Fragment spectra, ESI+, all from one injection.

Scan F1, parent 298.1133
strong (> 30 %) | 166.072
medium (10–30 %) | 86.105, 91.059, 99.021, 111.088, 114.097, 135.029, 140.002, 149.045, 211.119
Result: Precursor loses C5H8O4 to 166.072. Fragments: 211.119 C9H15N4O2+, 99.021 C3H3N2O2+. Tentative composition C11H16N5O5+. Likely class: Purine nucleosides. Confidence 0.66. Observed at 2.5 min.

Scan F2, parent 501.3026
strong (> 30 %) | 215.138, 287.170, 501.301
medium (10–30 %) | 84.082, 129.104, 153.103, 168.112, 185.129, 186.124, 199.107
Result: Assigned ions: 215.138 C10H19N2O3+, 84.082 C5H10N+. Ion C22H41N6O7+, likely [M+H]+ of C22H40N6O7; structure open. Confidence 0.77. Observed at 2.5 min.

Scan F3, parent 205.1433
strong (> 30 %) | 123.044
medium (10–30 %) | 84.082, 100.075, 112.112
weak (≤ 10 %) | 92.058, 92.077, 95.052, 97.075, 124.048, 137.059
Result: Fragments with one fitting formula: 112.112 C7H14N+, 84.082 C5H10N+. No formula scored well. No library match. Observed at 2.3 min.

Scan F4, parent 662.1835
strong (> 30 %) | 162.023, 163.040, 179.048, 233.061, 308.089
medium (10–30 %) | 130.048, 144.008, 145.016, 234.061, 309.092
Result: Assigned ions: 163.040 C9H7O3+, 162.023 C5H8NO3S+, 130.048 C5H8NO3+. Ion C26H36N3O15S+, likely [M+H]+ of C26H35N3O15S; structure open. Likely class: Carboxylic acids and derivatives. Confidence 0.85. Observed at 2.5 min.

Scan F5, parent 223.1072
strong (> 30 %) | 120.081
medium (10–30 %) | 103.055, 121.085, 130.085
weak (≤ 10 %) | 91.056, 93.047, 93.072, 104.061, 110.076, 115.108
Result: Fragment formulas: 130.085 C6H12NO2+, 120.081 C8H10N+, 103.055 C8H7+, 91.056 C7H7+. Ion C11H15N2O3+, likely [M+H]+ of C11H14N2O3; structure open. Likely class: Carboxylic acids and derivatives. Confidence 0.82. Observed at 2.5 min.

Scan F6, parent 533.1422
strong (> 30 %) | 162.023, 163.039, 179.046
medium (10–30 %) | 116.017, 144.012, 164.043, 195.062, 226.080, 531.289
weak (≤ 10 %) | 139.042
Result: No formula scored well. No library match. Observed at 2.6 min.

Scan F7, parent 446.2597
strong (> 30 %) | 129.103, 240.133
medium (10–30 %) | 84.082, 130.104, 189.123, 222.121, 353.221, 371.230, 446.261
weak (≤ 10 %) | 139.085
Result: Precursor loses C2H5NO2 to 371.230. Fragments with one fitting formula: 84.082 C5H10N+. Commonly read as 84.082 (lysine or pipecolate immonium), though other structures fit. No formula scored well. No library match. Observed at 1.9 min.

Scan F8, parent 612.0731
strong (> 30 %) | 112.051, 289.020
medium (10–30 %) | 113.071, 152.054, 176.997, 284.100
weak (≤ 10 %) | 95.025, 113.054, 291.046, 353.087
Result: Ion C18H24N5O15P2+, likely [M+H]+ of C18H23N5O15P2; structure open. A better scan would help confirm this. Confidence 0.73. Observed at 1.6 min.
Structure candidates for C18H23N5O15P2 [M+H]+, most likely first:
Nc1ccn(C2OC3COP(=O)(O)OC4C(COP(=O)(O)OC3C2O)OC(n2ccc(=O)[nH]c2=O)C4O)c(=O)n1, p=11%
Nc1ccn(C2OC(COP(=O)(O)OC3C(COP(=O)=O)OC(n4ccc(=O)[nH]c4=O)C3O)C(O)C2O)c(=O)n1, p=4%
none of these, p=85%

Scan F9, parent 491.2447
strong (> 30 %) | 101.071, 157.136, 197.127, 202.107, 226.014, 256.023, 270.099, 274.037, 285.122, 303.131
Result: Fragments with one fitting formula: 101.071 C4H9N2O+. No formula scored well. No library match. Observed at 2.7 min.

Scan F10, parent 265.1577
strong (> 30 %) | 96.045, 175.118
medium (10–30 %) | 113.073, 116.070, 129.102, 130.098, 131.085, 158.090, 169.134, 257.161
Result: Fragments with one fitting formula: 116.070 C5H10NO2+. No formula scored well. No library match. Observed at 2.2 min.

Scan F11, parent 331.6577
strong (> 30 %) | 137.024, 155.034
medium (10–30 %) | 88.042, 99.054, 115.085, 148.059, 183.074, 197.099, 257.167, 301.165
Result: No formula scored well. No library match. Observed at 2.4 min.

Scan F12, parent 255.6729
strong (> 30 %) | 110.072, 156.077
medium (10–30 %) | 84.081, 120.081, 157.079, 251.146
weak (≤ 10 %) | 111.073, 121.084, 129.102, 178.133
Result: No formula scored well. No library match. Observed at 2.5 min.

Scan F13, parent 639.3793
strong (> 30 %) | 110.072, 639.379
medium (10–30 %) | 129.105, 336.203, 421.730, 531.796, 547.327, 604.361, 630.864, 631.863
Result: No formula scored well. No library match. Observed at 2.6 min.

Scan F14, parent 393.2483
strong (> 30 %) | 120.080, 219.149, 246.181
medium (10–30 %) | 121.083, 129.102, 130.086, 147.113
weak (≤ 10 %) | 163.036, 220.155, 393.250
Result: Tentatively phenylalanylvalyllysine, CC(C)C(NC(=O)C(N)Cc1ccccc1)C(=O)NC(CCCCN)C(=O)O or a related isomer (C20H32N4O4, [M+H]+). Likely class: Polypeptides. Confidence 0.52. Observed at 2.3 min.
Structure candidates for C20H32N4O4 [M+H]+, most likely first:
phenylalanylvalyllysine, CC(C)C(NC(=O)C(N)Cc1ccccc1)C(=O)NC(CCCCN)C(=O)O, p=46%
none of these, p=54%

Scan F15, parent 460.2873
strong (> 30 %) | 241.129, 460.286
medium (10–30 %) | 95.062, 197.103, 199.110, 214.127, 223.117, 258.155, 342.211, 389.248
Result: Fragments with one fitting formula: 95.062 C5H7N2+. No formula scored well. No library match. Observed at 2.3 min.

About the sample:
Species: Solanum tuberosum
MS platform: maXis Impact
Study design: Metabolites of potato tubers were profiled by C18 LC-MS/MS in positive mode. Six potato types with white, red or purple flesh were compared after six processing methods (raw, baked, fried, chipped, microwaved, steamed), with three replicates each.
Run details: material: potato tuber; treatment: Baked; method: C18 reversed-phase, positive polarity, maXis Impact; strain: Mountain Rose; flesh color: Red
Dataset: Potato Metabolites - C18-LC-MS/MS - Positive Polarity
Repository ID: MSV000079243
